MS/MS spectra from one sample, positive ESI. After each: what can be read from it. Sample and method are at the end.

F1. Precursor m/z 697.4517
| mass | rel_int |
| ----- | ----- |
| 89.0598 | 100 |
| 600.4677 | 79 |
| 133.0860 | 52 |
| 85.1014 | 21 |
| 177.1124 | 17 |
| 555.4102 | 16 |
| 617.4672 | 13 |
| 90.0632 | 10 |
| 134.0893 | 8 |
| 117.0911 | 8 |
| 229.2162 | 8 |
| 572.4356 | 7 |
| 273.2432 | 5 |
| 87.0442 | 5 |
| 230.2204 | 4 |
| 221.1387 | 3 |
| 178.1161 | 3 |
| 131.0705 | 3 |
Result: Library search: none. No formula scored well. Small ions: 117.0911 C6H13O2+, 89.0598 C4H9O2+, 87.0442 C4H7O2+, 85.1014 C6H13+. Possible markers: 89.0598 (polyethylene glycol unit). Observed at 11.9 min.

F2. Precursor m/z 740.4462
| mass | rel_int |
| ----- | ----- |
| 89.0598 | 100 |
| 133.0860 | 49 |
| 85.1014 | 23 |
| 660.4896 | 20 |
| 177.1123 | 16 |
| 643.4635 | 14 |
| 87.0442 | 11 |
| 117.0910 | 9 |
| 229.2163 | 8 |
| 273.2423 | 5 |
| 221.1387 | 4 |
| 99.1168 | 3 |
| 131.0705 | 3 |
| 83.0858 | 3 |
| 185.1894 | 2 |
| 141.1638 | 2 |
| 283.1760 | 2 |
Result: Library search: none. No formula scored well. Mass differences fit SO3 to 660.4896. Small ions: 117.0910 C6H13O2+, 89.0598 C4H9O2+, 87.0442 C4H7O2+, 85.1014 C6H13+. Possible markers: 89.0598 (polyethylene glycol unit). Observed at 11.9 min.

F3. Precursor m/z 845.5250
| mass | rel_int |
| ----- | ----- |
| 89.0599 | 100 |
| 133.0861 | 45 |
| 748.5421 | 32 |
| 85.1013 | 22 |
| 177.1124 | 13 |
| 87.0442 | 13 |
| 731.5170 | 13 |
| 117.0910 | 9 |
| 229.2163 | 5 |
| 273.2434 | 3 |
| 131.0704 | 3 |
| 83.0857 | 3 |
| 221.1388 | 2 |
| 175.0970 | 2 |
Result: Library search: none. No formula scored well. Small ions: 117.0910 C6H13O2+, 89.0599 C4H9O2+, 87.0442 C4H7O2+, 85.1013 C6H13+. Possible markers: 89.0599 (polyethylene glycol unit). Observed at 11.9 min.

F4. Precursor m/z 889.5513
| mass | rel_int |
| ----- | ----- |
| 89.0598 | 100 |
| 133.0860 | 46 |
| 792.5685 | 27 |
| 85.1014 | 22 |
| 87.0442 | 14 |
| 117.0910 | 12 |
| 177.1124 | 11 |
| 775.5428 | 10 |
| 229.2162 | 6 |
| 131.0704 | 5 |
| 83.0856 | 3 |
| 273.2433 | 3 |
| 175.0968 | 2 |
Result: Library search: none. No formula scored well. Small ions: 117.0910 C6H13O2+, 89.0598 C4H9O2+, 87.0442 C4H7O2+, 85.1014 C6H13+. Possible markers: 89.0598 (polyethylene glycol unit). Observed at 11.9 min.

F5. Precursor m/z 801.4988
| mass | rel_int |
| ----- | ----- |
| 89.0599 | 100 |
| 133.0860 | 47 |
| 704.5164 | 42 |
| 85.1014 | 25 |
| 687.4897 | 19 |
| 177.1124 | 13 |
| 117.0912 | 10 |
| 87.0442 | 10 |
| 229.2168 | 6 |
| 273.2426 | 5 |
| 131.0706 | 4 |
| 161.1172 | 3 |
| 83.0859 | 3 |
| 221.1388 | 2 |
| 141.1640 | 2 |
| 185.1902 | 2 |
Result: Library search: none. No formula scored well. Small ions: 117.0912 C6H13O2+, 89.0599 C4H9O2+, 87.0442 C4H7O2+, 85.1014 C6H13+. Possible markers: 89.0599 (polyethylene glycol unit). Observed at 12.0 min.

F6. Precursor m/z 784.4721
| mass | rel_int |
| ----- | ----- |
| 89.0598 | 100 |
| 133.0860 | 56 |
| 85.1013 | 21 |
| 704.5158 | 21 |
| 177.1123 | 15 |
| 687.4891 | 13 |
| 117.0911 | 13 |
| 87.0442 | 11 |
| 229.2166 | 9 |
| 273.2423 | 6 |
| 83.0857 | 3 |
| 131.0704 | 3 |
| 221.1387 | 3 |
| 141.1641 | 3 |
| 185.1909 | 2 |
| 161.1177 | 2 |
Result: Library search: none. No formula scored well. Mass differences fit SO3 to 704.5158. Small ions: 117.0911 C6H13O2+, 89.0598 C4H9O2+, 87.0442 C4H7O2+, 85.1013 C6H13+. Possible markers: 89.0598 (polyethylene glycol unit). Observed at 12.0 min.

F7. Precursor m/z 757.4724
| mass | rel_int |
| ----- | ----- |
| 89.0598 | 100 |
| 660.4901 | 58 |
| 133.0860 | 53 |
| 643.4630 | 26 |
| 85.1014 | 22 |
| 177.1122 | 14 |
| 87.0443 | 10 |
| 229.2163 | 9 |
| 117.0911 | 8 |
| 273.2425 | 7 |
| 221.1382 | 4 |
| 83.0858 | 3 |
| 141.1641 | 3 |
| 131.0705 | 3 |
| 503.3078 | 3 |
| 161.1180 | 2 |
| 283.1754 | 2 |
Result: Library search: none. No formula scored well. Small ions: 117.0911 C6H13O2+, 89.0598 C4H9O2+, 87.0443 C4H7O2+, 85.1014 C6H13+. Possible markers: 89.0598 (polyethylene glycol unit). Observed at 12.0 min.

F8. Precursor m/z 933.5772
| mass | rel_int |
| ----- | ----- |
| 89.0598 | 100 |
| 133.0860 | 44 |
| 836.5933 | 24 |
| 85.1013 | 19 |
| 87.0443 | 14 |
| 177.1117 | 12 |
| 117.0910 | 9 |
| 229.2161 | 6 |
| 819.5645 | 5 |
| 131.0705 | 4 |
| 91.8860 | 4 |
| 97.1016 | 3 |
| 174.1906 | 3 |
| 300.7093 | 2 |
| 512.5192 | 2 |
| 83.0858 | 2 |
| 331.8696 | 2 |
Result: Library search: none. No formula scored well. Small ions: 117.0910 C6H13O2+, 89.0598 C4H9O2+, 87.0443 C4H7O2+, 85.1013 C6H13+. Possible markers: 89.0598 (polyethylene glycol unit). Observed at 12.0 min.

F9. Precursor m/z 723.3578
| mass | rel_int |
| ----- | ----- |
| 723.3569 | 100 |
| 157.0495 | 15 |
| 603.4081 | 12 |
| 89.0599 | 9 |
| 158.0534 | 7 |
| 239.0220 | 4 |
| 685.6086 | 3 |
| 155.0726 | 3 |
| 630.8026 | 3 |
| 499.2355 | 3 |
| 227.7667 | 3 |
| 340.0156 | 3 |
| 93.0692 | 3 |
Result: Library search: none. No formula scored well. Small ions: 157.0495 C7H9O4+, 89.0599 C4H9O2+. Possible markers: 89.0599 (polyethylene glycol unit). Observed at 12.1 min.

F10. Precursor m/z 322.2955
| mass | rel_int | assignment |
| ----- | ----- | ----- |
| 89.0598 | 100 |  |
| 151.0967 | 84 | C6H15O4+ |
| 133.0861 | 27 |  |
| 305.2689 | 20 | C17H37O4+ (NH3 lost) |
| 85.1013 | 16 | C6H13+ |
| 107.0703 | 7 | C4H11O3+ |
| 83.0856 | 3 |  |
| 299.0599 | 3 |  |
| 243.2343 | 3 |  |
| 99.1172 | 2 |  |
| 270.9664 | 2 |  |
| 266.0601 | 2 |  |
| 248.9439 | 2 |  |
Result: Tentatively 2-[2-(2-undecoxyethoxy)ethoxy]ethanol, CCCCCCCCCCCOCCOCCOCCO or a related isomer (C17H36O4, [M+NH4]+). Likely class: Organooxygen compounds. (p = 0.69). Observed at 12.5 min.
Chance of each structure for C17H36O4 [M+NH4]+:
  2-[2-(2-undecoxyethoxy)ethoxy]ethanol, CCCCCCCCCCCOCCOCCOCCO (0.69)
  2-[2-[2-(9-methyldecoxy)ethoxy]ethoxy]ethanol, CC(C)CCCCCCCCOCCOCCOCCO (0.07)
  not listed (0.24)

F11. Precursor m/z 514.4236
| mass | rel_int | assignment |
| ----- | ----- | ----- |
| 177.0889 | 100 | C9H14NaO2+ |
| 514.4221 | 75 | C31H57NNaO3+ (precursor) |
| 473.2175 | 63 |  |
| 89.0598 | 7 |  |
| 154.1232 | 6 | C9H16NO+ |
| 93.0698 | 6 | C7H9+ |
| 166.1216 | 6 |  |
| 77.8869 | 5 |  |
| 95.0858 | 5 | C7H11+ |
| 85.1016 | 5 | C6H13+ |
| 98.9549 | 5 |  |
| 299.2016 | 5 |  |
| 90.0993 | 4 |  |
| 124.8457 | 4 |  |
Result: Best ion formula, uncertain: C31H57NNaO3+. Another ion of the same compound would help confirm this. (p = 0.76). Observed at 12.6 min.

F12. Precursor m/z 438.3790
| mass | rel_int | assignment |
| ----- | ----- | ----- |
| 89.0598 | 100 |  |
| 133.0860 | 78 |  |
| 239.1492 | 69 | C10H23O6+ |
| 393.3223 | 32 | C21H45O6+ (C2H7N lost) |
| 87.0443 | 15 | C4H7O2+ |
| 177.1122 | 13 |  |
| 85.1014 | 13 | C6H13+ |
| 227.2011 | 9 | C14H27O2+ |
| 438.3770 | 8 | C23H52NO6+ (precursor) |
| 151.0966 | 7 | C6H15O4+ |
| 239.1265 | 6 |  |
| 371.1636 | 6 |  |
| 195.1223 | 4 |  |
| 252.7762 | 3 |  |
| 169.1616 | 3 |  |
| 141.9168 | 3 |  |
| 107.0702 | 3 |  |
| 107.9138 | 3 |  |
Result: Tentatively 2-[2-[2-[2-(2-tridecoxyethoxy)ethoxy]ethoxy]ethoxy]ethanol, CCCCCCCCCCCCCOCCOCCOCCOCCOCCO or a related isomer (C23H48O6, [M+NH4]+). Likely class: Organooxygen compounds. (p = 0.52). Observed at 12.8 min.
Chance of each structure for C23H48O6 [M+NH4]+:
  2-[2-[2-[2-(2-tridecoxyethoxy)ethoxy]ethoxy]ethoxy]ethanol, CCCCCCCCCCCCCOCCOCCOCCOCCOCCO (0.26)
  not listed (0.74)

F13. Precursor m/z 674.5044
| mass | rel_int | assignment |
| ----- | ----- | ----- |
| 89.0598 | 100 | C4H9O2+ |
| 133.0860 | 55 |  |
| 85.1014 | 20 | C6H13+ |
| 177.1121 | 15 | C8H17O4+ |
| 87.0442 | 11 | C4H7O2+ |
| 117.0911 | 7 | C6H13O2+ |
| 243.2322 | 4 |  |
| 131.0705 | 3 |  |
| 287.2581 | 3 |  |
| 657.4782 | 3 |  |
| 155.1795 | 3 |  |
| 592.4141 | 3 |  |
| 99.1170 | 3 |  |
| 594.4197 | 3 |  |
| 97.1014 | 2 |  |
| 674.5054 | 2 | C33H72NO12+ (precursor) |
| 221.1382 | 2 |  |
Result: Tentatively CCCCCCCCCCCOCCOCCOCCOCCOCCOCCOCCOCCOCCOCCOCCO or a related isomer (C33H68O12, [M+NH4]+). Likely class: Organooxygen compounds. (p = 0.62). Observed at 13.0 min.
Chance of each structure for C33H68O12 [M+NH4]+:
  CCCCCCCCCCCOCCOCCOCCOCCOCCOCCOCCOCCOCCOCCOCCO (0.62)
  not listed (0.38)

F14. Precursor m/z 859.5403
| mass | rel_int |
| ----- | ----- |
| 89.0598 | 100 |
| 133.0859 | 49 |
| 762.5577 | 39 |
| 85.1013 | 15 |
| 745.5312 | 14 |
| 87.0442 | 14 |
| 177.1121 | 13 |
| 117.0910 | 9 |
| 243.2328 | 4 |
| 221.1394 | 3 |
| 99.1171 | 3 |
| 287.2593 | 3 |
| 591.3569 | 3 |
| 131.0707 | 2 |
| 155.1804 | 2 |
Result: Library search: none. No formula scored well. Small ions: 117.0910 C6H13O2+, 89.0598 C4H9O2+, 87.0442 C4H7O2+, 85.1013 C6H13+. Possible markers: 89.0598 (polyethylene glycol unit). Observed at 13.0 min.

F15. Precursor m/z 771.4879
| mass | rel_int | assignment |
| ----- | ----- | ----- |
| 89.0598 | 100 | C4H9O2+ |
| 133.0860 | 58 |  |
| 674.5056 | 44 |  |
| 657.4785 | 20 |  |
| 85.1014 | 17 | C6H13+ |
| 177.1123 | 16 | C8H17O4+ |
| 87.0442 | 10 | C4H7O2+ |
| 117.0911 | 9 | C6H13O2+ |
| 243.2318 | 5 | C15H31O2+ |
| 287.2581 | 4 | C17H35O3+ |
| 221.1388 | 4 | C10H21O5+ |
| 99.1169 | 4 |  |
| 131.0703 | 3 |  |
| 503.3064 | 3 |  |
| 97.1013 | 2 |  |
| 155.1792 | 2 |  |
Result: Best ion formula, uncertain: C33H75N2O15S+. Another ion of the same compound would help confirm this. (p = 0.65). Observed at 13.1 min.

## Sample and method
Source given for the study: environmental samples
Mass spectrometer: Q Exactive
Study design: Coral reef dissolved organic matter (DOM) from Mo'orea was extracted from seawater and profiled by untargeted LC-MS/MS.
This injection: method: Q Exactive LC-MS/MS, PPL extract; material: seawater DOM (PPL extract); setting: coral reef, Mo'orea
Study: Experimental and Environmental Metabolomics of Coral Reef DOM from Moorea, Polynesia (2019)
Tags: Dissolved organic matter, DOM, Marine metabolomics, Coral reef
